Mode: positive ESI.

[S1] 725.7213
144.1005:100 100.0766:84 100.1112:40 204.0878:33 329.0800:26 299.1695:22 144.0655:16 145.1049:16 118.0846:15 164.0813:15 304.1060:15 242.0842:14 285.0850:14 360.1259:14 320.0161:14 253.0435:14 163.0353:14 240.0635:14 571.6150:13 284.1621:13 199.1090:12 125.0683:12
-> Fragments with one fitting formula: 118.0846 C5H12NO2+, 100.1112 C6H14N+. Retention time: 157 s.

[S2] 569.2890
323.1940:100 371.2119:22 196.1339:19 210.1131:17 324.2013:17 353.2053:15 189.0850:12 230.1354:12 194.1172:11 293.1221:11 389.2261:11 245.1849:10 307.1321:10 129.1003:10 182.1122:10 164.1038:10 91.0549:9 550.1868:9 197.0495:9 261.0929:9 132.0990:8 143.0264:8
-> Neutral losses: C6H12O6 to 389.2261, C12H20O10 to 245.1849. Retention time: 136 s.

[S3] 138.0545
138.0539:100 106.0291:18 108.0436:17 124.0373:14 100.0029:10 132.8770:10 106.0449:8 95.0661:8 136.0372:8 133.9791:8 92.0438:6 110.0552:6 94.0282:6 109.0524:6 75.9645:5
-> Composition C7H8NO2+; not identified further. Retention time: 96 s.

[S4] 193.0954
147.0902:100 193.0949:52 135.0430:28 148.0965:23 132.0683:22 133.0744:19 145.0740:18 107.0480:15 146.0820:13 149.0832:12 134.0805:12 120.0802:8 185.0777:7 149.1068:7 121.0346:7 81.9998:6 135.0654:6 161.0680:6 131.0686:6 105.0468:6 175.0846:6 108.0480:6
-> Ion C10H13N2O2+, likely [M+H]+ of C10H12N2O2; structure open. (p = 0.77). Retention time: 166 s.
Peak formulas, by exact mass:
  193.0949: C10H13N2O2+ precursor
  175.0846: C10H11N2O+ loss of H2O
  149.1068: C9H13N2+ loss of CO2
  147.0902: C9H11N2+ loss of CH2O2
  145.0740: C9H9N2+ loss of CH4O2
  135.0430: C8H7O2+ loss of C2H6N2
  133.0744: C8H9N2+ loss of C2H4O2
  120.0802: C8H10N+ loss of C2H3NO2
  107.0480: C7H7O+ loss of C3H6N2O

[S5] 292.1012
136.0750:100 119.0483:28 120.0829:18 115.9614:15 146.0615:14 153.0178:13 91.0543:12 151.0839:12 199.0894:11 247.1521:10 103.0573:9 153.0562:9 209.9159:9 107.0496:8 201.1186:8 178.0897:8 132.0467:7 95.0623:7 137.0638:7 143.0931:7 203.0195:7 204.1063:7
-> Neutral losses: C2H8NO4P to 151.0839. Fragments with one fitting formula: 91.0543 C7H7+. Retention time: 142 s.

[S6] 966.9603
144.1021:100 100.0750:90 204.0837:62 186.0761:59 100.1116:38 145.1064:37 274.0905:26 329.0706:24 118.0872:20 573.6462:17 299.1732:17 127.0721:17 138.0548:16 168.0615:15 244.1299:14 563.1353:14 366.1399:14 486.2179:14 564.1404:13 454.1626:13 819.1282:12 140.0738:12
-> Fragments with one fitting formula: 118.0872 C5H12NO2+, 100.1116 C6H14N+. Retention time: 171 s.

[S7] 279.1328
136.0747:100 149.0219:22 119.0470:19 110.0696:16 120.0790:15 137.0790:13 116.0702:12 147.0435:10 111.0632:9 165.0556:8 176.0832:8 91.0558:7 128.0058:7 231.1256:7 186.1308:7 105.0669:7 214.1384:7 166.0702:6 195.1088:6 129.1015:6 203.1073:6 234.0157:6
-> Best ion formula, uncertain: C14H19N2O4+. Class: Carboxylic acids and derivatives. (p = 0.54). Retention time: 41 s.
Peak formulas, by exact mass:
  203.1073: C13H15O2+ loss of CH4N2O2
  165.0556: C9H9O3+
  149.0219: C8H5O3+
  147.0435: C9H7O2+
  136.0747: C8H10NO+
  129.1015: C6H13N2O+
  120.0790: C8H10N+
  119.0470: C8H7O+
  116.0702: C5H10NO2+
  105.0669: C3H9N2O2+

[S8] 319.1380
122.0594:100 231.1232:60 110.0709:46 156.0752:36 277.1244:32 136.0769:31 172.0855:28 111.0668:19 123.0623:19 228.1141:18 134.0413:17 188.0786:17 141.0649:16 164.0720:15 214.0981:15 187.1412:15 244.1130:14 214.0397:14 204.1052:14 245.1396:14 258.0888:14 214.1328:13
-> Neutral losses: C2H2O to 277.1244. Retention time: 80 s.

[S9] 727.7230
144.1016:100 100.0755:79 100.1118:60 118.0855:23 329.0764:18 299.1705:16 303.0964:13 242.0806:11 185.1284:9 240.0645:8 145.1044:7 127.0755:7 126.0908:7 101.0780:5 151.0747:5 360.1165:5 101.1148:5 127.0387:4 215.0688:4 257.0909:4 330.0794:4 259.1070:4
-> Fragments with one fitting formula: 118.0855 C5H12NO2+, 100.1118 C6H14N+. Retention time: 170 s.

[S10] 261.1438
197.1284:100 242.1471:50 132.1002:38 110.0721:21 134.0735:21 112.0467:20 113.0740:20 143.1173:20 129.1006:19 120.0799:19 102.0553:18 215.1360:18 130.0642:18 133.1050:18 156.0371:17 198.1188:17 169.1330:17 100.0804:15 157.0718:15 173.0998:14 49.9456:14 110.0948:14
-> Best ion formula, uncertain: C11H21N2O5+. A better scan would help confirm this. Retention time: 39 s.

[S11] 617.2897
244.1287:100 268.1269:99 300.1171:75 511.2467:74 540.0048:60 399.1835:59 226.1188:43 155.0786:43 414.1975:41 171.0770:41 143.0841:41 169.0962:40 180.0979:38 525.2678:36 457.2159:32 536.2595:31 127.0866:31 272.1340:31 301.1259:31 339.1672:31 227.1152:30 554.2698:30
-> Best ion formula, uncertain: C29H41N6O9+. Another ion of the same compound would help confirm this. (p = 0.60). Retention time: 174 s.
Peak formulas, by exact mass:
  536.2595: C26H38N3O9+ loss of C3H3N3
  244.1287: C10H18N3O4+
  226.1188: C10H16N3O3+
  180.0979: C5H14N3O4+
  171.0770: C7H11N2O3+
  169.0962: C8H13N2O2+
  143.0841: C11H11+
  127.0866: C6H11N2O+

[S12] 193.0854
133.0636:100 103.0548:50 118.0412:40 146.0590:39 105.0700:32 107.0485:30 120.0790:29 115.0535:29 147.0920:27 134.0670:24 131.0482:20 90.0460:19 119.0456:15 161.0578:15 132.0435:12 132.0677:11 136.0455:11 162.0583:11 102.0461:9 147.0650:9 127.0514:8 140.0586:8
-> Neutral losses: CH4O to 161.0578, C2H4O2 to 133.0636. Tentative formulas, best first: C11H13O3+ (63% of fragment height). If C11H13O3+: assigned ions: 161.0578 C10H9O2+, 133.0636 C9H9O+, 131.0482 C9H7O+, 115.0535 C9H7+, 107.0485 C7H7O+, 105.0700 C8H9+, 103.0548 C8H7+. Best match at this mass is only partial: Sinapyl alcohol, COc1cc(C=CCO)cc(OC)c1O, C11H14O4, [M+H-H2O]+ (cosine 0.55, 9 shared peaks). Retention time: 178 s.

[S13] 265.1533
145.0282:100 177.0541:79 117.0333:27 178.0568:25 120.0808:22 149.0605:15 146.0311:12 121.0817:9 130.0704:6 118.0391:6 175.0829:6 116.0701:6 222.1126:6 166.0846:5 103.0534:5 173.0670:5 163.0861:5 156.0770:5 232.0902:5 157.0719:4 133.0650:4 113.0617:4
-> Likely Feruloylputrescine, COc1cc(C=CC(=O)NCCCCN)ccc1O (C14H20N2O3, [M+H]+). (p = 0.89). Retention time: 138 s.
Peak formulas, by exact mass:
  222.1126: C12H16NO3+ loss of C2H5N
  177.0541: C10H9O3+ feruloyl acylium
  166.0846: C9H12NO2+ loss of C5H9NO
  163.0861: C9H11N2O+
  149.0605: C9H9O2+ from *C=Cc1ccc(O)c(OC)c1
  145.0282: C9H5O2+
  133.0650: C9H9O+
  120.0808: C8H10N+
  117.0333: C8H5O+
  116.0701: C5H10NO2+
  103.0534: C8H7+
Candidates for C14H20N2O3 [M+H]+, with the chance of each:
  Feruloylputrescine, COc1cc(C=CC(=O)NCCCCN)ccc1O, p=0.89
  something else, p=0.11

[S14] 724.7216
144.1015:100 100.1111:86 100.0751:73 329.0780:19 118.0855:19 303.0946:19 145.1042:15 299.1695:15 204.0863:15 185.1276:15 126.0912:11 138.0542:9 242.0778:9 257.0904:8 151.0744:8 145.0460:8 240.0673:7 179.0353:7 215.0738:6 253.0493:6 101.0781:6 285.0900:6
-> Fragments with one fitting formula: 118.0855 C5H12NO2+, 100.1111 C6H14N+. Tentative formulas, best first: C46H94NO4+ (70% of fragment height). Retention time: 164 s.

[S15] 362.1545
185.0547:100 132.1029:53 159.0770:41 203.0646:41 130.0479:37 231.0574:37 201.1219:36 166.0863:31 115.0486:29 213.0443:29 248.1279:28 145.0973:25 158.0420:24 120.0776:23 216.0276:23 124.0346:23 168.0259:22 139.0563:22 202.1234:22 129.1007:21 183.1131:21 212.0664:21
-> Best ion formula, uncertain: C14H24N3O8+. A better scan would help confirm this. (p = 0.67). Retention time: 83 s.
Peak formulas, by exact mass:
  216.0276: C11H6NO4+
  212.0664: C8H10N3O4+
  203.0646: C7H11N2O5+
  202.1234: C13H16NO+
  201.1219: C9H17N2O3+
  185.0547: C7H9N2O4+
  183.1131: C9H15N2O2+
  166.0863: C9H12NO2+
  159.0770: C6H11N2O3+
  145.0973: C6H13N2O2+
  132.1029: C6H14NO2+
  130.0479: C5H8NO3+
  129.1007: C6H13N2O+
  115.0486: C4H7N2O2+
Candidates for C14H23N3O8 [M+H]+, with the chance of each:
  Asp-Asp-Leu, CC(C)CC(NC(=O)C(CC(=O)O)NC(=O)C(N)CC(=O)O)C(=O)O, p=0.13
  Asp-Asp-Ile, CCC(C)C(NC(=O)C(CC(=O)O)NC(=O)C(N)CC(=O)O)C(=O)O, p=0.12
  something else, p=0.75

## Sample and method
The study covers: Homo sapiens, Rattus norvegicus
Mass spectrometer: maXis
Preparation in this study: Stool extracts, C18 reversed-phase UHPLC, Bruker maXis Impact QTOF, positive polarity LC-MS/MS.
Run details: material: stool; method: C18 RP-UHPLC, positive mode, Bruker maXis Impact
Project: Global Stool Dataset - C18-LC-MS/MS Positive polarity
Keywords: Stool
